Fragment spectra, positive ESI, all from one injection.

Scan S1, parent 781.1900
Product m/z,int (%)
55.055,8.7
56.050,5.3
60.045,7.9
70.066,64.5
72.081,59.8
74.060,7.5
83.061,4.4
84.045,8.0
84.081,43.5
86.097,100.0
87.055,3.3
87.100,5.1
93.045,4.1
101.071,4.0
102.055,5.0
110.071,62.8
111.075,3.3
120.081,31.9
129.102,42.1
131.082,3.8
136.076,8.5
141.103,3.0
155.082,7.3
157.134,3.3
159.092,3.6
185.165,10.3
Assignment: Low-mass fragments fit 155.082 C7H11N2O2+, 136.076 C8H10NO+, 120.081 C8H10N+, 110.071 C5H8N3+, 86.097 C5H12N+, 84.081 C5H10N+, 84.045 C4H6NO+, 74.060 C3H8NO+, 72.081 C4H10N+, 70.066 C4H8N+, 60.045 C2H6NO+, 56.050 C3H6N+, 55.055 C4H7+. Retention 268 s.

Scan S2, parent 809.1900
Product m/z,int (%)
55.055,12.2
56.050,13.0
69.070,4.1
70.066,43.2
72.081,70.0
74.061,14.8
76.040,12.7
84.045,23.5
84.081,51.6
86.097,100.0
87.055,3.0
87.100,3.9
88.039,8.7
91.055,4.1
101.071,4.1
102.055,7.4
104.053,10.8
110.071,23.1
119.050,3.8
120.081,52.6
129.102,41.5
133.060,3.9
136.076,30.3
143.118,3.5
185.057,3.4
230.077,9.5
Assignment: Low-mass fragments fit 136.076 C8H10NO+, 120.081 C8H10N+, 110.071 C5H8N3+, 102.055 C4H8NO2+, 88.039 C3H6NO2+, 86.097 C5H12N+, 84.081 C5H10N+, 84.045 C4H6NO+, 76.040 C2H6NO2+, 74.061 C3H8NO+, 72.081 C4H10N+, 70.066 C4H8N+, 56.050 C3H6N+, 55.055 C4H7+. Retention 321 s.

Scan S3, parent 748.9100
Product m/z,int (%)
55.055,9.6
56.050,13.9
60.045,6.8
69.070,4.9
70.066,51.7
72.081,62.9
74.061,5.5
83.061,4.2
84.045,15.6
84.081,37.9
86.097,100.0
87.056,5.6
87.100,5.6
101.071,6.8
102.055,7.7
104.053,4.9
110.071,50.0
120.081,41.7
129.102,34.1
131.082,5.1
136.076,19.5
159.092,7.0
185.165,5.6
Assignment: Low-mass fragments fit 159.092 C10H11N2+, 136.076 C8H10NO+, 131.082 C5H11N2O2+, 120.081 C8H10N+, 110.071 C5H8N3+, 102.055 C4H8NO2+, 101.071 C4H9N2O+, 87.056 C3H7N2O+, 86.097 C5H12N+, 84.081 C5H10N+, 84.045 C4H6NO+, 74.061 C3H8NO+, 72.081 C4H10N+, 70.066 C4H8N+, 60.045 C2H6NO+, 56.050 C3H6N+, 55.055 C4H7+. Retention 282 s.

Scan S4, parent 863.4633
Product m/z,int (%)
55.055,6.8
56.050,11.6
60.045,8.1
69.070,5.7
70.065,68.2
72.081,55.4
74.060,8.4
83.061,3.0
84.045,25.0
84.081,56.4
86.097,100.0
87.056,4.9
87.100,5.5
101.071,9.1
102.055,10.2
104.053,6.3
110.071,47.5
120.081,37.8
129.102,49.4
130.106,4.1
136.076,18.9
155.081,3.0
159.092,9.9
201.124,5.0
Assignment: Low-mass fragments fit 159.092 C10H11N2+, 136.076 C8H10NO+, 120.081 C8H10N+, 110.071 C5H8N3+, 102.055 C4H8NO2+, 101.071 C4H9N2O+, 86.097 C5H12N+, 84.081 C5H10N+, 84.045 C4H6NO+, 74.060 C3H8NO+, 72.081 C4H10N+, 70.065 C4H8N+, 69.070 C5H9+, 60.045 C2H6NO+, 56.050 C3H6N+, 55.055 C4H7+. Retention 263 s.

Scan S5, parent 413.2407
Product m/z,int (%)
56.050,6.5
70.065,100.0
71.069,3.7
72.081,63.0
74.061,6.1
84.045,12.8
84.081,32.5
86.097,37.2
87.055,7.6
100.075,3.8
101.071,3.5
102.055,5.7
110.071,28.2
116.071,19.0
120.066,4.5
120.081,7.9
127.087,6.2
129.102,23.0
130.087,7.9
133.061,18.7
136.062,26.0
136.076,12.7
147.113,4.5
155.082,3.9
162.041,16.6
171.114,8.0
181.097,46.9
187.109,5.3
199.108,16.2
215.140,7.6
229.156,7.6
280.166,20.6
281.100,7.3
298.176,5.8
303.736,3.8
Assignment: Ion C19H33N4O6+, likely [M+H]+ of C19H32N4O6; structure open. Retention 115 s.
Peak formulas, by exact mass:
  56.050 C3H6N+
  70.065 C4H8N+
  72.081 C4H10N+
  74.061 C3H8NO+
  84.045 C4H6NO+
  84.081 C5H10N+
  86.097 C5H12N+
  87.055 C3H7N2O+
  102.055 C4H8NO2+
  110.071 C5H8N3+
  116.071 C5H10NO2+
  120.066 C4H10NO3+
  120.081 C8H10N+
  127.087 C6H11N2O+
  130.087 C6H12NO2+
  133.061 C4H9N2O3+
  136.076 C8H10NO+
  147.113 C6H15N2O2+
  171.114 C8H15N2O2+
  181.097 C9H13N2O2+
  187.109 C8H15N2O3+
  199.108 C9H15N2O3+
  215.140 C10H19N2O3+
  229.156 C11H21N2O3+
  280.166 C14H22N3O3+
  298.176 C14H24N3O4+
Possible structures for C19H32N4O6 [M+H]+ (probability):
  CC(C)C(NC(=O)C(NC(=O)C1CCCN1)C(C)O)C(=O)N1CCCC1C(=O)O (in silico), p=0.13
  other, p=0.87

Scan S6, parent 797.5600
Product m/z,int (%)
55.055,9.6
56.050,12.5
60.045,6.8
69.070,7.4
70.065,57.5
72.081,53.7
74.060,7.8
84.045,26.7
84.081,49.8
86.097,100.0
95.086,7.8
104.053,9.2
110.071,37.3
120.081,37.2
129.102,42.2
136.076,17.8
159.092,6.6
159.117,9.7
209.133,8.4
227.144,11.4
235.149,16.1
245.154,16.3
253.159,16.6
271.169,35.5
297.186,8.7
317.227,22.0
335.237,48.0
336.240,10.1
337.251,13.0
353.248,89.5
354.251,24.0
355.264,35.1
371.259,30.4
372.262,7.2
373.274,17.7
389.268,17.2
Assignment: Low-mass fragments fit 159.117 C12H15+, 159.092 C10H11N2+, 136.076 C8H10NO+, 120.081 C8H10N+, 110.071 C5H8N3+, 95.086 C7H11+, 86.097 C5H12N+, 84.081 C5H10N+, 84.045 C4H6NO+, 74.060 C3H8NO+, 72.081 C4H10N+, 70.065 C4H8N+, 69.070 C5H9+, 60.045 C2H6NO+, 56.050 C3H6N+, 55.055 C4H7+. Retention 278 s.

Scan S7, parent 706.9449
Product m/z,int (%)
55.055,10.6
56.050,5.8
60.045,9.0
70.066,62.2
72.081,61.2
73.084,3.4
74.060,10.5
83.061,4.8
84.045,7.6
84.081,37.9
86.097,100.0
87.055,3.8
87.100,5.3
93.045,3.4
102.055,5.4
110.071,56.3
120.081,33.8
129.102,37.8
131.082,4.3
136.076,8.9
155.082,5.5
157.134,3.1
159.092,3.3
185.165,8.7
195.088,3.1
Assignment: Low-mass fragments fit 155.082 C7H11N2O2+, 136.076 C8H10NO+, 120.081 C8H10N+, 110.071 C5H8N3+, 102.055 C4H8NO2+, 86.097 C5H12N+, 84.081 C5H10N+, 84.045 C4H6NO+, 74.060 C3H8NO+, 72.081 C4H10N+, 70.066 C4H8N+, 60.045 C2H6NO+, 56.050 C3H6N+, 55.055 C4H7+. Retention 269 s.

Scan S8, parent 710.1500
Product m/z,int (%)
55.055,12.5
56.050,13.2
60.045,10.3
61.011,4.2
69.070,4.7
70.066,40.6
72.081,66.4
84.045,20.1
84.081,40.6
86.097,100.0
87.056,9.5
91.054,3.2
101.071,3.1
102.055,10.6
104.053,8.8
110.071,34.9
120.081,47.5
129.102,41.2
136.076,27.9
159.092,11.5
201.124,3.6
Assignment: Low-mass fragments fit 159.092 C10H11N2+, 136.076 C8H10NO+, 120.081 C8H10N+, 110.071 C5H8N3+, 102.055 C4H8NO2+, 87.056 C3H7N2O+, 86.097 C5H12N+, 84.081 C5H10N+, 84.045 C4H6NO+, 72.081 C4H10N+, 70.066 C4H8N+, 60.045 C2H6NO+, 56.050 C3H6N+, 55.055 C4H7+. Retention 315 s.

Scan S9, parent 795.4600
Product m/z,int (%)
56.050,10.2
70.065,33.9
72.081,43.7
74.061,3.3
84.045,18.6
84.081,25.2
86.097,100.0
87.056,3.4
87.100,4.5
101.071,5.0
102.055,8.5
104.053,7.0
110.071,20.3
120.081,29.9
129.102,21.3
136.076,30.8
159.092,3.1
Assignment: Low-mass fragments fit 136.076 C8H10NO+, 120.081 C8H10N+, 110.071 C5H8N3+, 102.055 C4H8NO2+, 101.071 C4H9N2O+, 86.097 C5H12N+, 84.081 C5H10N+, 84.045 C4H6NO+, 72.081 C4H10N+, 70.065 C4H8N+, 56.050 C3H6N+. Retention 315 s.

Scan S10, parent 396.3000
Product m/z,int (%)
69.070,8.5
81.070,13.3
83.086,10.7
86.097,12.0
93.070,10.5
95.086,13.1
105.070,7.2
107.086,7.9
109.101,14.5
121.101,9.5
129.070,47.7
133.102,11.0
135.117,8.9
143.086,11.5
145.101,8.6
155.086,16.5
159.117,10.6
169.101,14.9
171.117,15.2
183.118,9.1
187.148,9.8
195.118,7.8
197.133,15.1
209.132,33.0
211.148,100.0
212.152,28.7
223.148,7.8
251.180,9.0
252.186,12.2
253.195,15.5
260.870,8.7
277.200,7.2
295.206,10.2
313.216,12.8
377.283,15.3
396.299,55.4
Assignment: Low-mass fragments fit 171.117 C13H15+, 169.101 C13H13+, 159.117 C12H15+, 155.086 C12H11+, 145.101 C11H13+, 143.086 C11H11+, 135.117 C10H15+, 133.102 C10H13+, 129.070 C10H9+, 121.101 C9H13+, 109.101 C8H13+, 107.086 C8H11+, 105.070 C8H9+, 95.086 C7H11+, 93.070 C7H9+, 86.097 C5H12N+, 83.086 C6H11+, 81.070 C6H9+, 69.070 C5H9+. Retention 250 s.

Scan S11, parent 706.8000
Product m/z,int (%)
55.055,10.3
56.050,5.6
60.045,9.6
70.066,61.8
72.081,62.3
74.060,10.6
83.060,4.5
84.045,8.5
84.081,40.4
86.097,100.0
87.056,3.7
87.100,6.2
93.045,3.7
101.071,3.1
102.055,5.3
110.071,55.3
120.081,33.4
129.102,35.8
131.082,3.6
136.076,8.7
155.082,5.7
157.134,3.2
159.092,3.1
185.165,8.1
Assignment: Low-mass fragments fit 155.082 C7H11N2O2+, 136.076 C8H10NO+, 120.081 C8H10N+, 110.071 C5H8N3+, 102.055 C4H8NO2+, 86.097 C5H12N+, 84.081 C5H10N+, 84.045 C4H6NO+, 74.060 C3H8NO+, 72.081 C4H10N+, 70.066 C4H8N+, 60.045 C2H6NO+, 56.050 C3H6N+, 55.055 C4H7+. Retention 267 s.

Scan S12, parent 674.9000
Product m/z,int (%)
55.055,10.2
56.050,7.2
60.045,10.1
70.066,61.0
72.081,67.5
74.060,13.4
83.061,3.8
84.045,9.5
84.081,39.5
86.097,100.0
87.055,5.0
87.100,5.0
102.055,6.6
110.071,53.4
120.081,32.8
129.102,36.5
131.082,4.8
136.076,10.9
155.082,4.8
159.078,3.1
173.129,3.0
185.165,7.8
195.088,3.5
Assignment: Low-mass fragments fit 136.076 C8H10NO+, 120.081 C8H10N+, 110.071 C5H8N3+, 102.055 C4H8NO2+, 87.055 C3H7N2O+, 86.097 C5H12N+, 84.081 C5H10N+, 84.045 C4H6NO+, 74.060 C3H8NO+, 72.081 C4H10N+, 70.066 C4H8N+, 60.045 C2H6NO+, 56.050 C3H6N+, 55.055 C4H7+. Retention 265 s.

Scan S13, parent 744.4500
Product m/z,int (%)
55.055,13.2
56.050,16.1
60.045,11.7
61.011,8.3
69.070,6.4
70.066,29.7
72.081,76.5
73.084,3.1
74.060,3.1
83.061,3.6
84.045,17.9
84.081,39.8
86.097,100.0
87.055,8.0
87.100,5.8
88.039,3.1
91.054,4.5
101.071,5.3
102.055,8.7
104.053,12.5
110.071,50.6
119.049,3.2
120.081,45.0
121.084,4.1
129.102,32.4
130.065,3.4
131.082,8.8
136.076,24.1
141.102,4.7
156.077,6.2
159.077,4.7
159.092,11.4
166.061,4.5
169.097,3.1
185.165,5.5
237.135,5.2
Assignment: Low-mass fragments fit 159.092 C10H11N2+, 156.077 C6H10N3O2+, 136.076 C8H10NO+, 131.082 C5H11N2O2+, 120.081 C8H10N+, 110.071 C5H8N3+, 102.055 C4H8NO2+, 101.071 C4H9N2O+, 87.055 C3H7N2O+, 86.097 C5H12N+, 84.081 C5H10N+, 84.045 C4H6NO+, 72.081 C4H10N+, 70.066 C4H8N+, 69.070 C5H9+, 60.045 C2H6NO+, 56.050 C3H6N+, 55.055 C4H7+. Retention 279 s.

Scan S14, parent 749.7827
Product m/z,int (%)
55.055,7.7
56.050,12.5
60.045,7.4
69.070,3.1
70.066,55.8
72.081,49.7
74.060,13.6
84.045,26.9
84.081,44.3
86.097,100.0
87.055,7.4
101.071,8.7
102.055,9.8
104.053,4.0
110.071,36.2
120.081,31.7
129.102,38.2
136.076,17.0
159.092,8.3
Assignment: Candidate ion formulas, none certain: C49H101N2O2+ (score 0.15, explains 89%). Low-mass fragments fit 159.092 C10H11N2+, 136.076 C8H10NO+, 120.081 C8H10N+, 110.071 C5H8N3+, 102.055 C4H8NO2+, 101.071 C4H9N2O+, 87.055 C3H7N2O+, 86.097 C5H12N+, 84.081 C5H10N+, 84.045 C4H6NO+, 74.060 C3H8NO+, 72.081 C4H10N+, 70.066 C4H8N+, 60.045 C2H6NO+, 56.050 C3H6N+, 55.055 C4H7+. Retention 259 s.

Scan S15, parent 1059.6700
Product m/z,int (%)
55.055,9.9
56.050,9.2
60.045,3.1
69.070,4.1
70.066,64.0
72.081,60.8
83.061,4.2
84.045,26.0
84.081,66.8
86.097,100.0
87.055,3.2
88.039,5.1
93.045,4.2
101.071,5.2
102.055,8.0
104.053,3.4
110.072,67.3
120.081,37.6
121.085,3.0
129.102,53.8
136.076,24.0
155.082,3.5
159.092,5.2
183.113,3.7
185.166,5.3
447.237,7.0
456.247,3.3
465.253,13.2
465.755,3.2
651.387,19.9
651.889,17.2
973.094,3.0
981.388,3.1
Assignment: Low-mass fragments fit 159.092 C10H11N2+, 136.076 C8H10NO+, 120.081 C8H10N+, 110.072 C5H8N3+, 102.055 C4H8NO2+, 101.071 C4H9N2O+, 88.039 C3H6NO2+, 86.097 C5H12N+, 84.081 C5H10N+, 84.045 C4H6NO+, 72.081 C4H10N+, 70.066 C4H8N+, 56.050 C3H6N+, 55.055 C4H7+. Retention 281 s.

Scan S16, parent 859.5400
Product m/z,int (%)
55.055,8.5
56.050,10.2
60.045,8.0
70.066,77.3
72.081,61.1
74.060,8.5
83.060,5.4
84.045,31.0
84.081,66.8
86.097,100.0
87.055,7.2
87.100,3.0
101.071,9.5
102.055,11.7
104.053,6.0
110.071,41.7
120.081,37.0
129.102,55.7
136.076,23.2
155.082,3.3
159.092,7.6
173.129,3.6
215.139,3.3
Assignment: Low-mass fragments fit 159.092 C10H11N2+, 136.076 C8H10NO+, 120.081 C8H10N+, 110.071 C5H8N3+, 102.055 C4H8NO2+, 101.071 C4H9N2O+, 87.055 C3H7N2O+, 86.097 C5H12N+, 84.081 C5H10N+, 84.045 C4H6NO+, 83.060 C4H7N2+, 74.060 C3H8NO+, 72.081 C4H10N+, 70.066 C4H8N+, 60.045 C2H6NO+, 56.050 C3H6N+, 55.055 C4H7+. Retention 264 s.

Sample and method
Species: Mus musculus
MS platform: Q Exactive
Method: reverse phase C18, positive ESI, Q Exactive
Extract: methanol-water (1:1)
Project: ABX 3D Mouse Plates 1-16
